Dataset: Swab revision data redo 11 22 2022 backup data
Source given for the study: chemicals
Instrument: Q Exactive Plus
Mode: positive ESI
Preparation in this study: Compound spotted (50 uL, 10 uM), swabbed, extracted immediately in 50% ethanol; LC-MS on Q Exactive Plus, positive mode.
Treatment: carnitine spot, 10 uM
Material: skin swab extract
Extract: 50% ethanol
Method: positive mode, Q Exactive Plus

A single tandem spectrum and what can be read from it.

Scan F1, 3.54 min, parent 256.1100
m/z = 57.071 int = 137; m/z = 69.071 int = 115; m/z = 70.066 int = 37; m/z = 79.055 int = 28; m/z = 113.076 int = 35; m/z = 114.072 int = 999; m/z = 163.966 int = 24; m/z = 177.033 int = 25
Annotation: Tentative composition C13H19ClNO2+. The call may need more than this one scan. Much of the strong signal is not assigned to this ion.
